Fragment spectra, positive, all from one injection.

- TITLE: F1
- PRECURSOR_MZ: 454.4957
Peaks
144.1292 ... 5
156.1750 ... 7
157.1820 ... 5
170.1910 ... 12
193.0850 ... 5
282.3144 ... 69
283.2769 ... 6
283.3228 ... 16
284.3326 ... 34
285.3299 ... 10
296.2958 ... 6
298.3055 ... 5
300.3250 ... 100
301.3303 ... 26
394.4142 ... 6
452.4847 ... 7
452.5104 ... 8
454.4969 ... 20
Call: Tentative composition C30H64NO+. RT = 10.5 min.
Assigned peaks: 156.1750 C10H22N+ | 170.1910 C11H24N+ | 282.3144 C19H40N+ (loss of C11H24O) | 284.3326 C19H42N+ (loss of C11H22O) | 300.3250 C19H42NO+ (loss of C11H22) | 454.4969 C30H64NO+ precursor

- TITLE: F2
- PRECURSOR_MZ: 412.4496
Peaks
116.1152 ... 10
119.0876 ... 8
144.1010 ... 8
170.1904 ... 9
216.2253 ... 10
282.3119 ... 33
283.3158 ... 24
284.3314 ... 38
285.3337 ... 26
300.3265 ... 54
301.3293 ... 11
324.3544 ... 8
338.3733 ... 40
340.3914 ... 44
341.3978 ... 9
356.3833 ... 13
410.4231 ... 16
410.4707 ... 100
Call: Tentative composition C27H58NO+. A better scan would help confirm this. Some main peaks are unassigned, so the spectrum may be mixed. RT = 10.5 min

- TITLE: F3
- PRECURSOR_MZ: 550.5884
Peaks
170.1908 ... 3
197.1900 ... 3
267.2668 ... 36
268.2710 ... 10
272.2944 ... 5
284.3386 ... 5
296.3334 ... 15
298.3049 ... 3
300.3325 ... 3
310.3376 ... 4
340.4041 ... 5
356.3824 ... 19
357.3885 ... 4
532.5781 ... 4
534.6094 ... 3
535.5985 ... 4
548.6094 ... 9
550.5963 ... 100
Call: Tentative composition C37H76NO+. A better scan would help confirm this. RT = 10.6 min

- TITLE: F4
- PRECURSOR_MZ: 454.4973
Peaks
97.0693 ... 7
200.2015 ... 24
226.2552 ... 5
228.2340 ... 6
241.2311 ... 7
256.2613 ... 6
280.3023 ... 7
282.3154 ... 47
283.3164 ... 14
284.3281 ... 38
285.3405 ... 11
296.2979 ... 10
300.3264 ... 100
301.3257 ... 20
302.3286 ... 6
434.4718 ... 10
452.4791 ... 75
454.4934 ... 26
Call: Tentative composition C30H64NO+. A better scan would help confirm this. RT = 10.6 min.
Assigned peaks: 200.2015 C12H26NO+ | 282.3154 C19H40N+ (loss of C11H24O) | 300.3264 C19H42NO+ (loss of C11H22)

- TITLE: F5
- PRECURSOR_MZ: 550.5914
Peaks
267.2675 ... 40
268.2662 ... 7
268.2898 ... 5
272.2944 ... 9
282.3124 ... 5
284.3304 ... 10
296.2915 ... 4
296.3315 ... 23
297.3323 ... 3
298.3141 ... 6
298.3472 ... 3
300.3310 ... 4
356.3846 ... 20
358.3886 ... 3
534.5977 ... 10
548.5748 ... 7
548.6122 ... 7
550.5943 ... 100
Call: Tentative composition C37H76NO+. A better scan would help confirm this. RT = 10.7 min.
Assigned peaks: 267.2675 C18H35O+ | 272.2944 C17H38NO+ | 284.3304 C19H42N+ | 296.3315 C20H42N+ | 298.3472 C20H44N+ | 550.5943 C37H76NO+ precursor

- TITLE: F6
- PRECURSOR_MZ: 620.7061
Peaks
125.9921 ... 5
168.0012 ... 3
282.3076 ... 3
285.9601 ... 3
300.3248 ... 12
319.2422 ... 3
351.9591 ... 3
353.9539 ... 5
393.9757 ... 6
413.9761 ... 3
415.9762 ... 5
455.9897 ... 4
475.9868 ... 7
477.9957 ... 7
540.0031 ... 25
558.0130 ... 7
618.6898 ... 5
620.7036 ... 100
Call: Likely inorganic or metal-containing ion. RT = 10.7 min

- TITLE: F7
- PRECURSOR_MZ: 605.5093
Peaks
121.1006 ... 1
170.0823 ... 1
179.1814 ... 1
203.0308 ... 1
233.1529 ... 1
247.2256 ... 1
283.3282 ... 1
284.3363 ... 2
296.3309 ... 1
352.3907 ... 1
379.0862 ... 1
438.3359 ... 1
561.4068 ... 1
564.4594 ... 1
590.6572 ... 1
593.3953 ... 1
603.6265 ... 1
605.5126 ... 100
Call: Low-mass fragments fit 170.0823 C8H12NO3+, 121.1006 C9H13+. RT = 10.7 min

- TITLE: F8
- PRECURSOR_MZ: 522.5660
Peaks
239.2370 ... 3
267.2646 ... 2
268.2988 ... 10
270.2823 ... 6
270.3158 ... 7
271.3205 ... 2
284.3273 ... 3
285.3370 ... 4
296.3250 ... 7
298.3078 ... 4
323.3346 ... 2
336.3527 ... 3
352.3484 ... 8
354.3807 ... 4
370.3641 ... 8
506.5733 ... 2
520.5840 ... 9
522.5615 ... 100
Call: No annotation. RT = 10.7 min

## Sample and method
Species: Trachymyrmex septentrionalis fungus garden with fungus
MS platform: maXis
Material: fungus garden
Strain: JKS1884
Extract: dichloromethane-methanol 2:1
Method: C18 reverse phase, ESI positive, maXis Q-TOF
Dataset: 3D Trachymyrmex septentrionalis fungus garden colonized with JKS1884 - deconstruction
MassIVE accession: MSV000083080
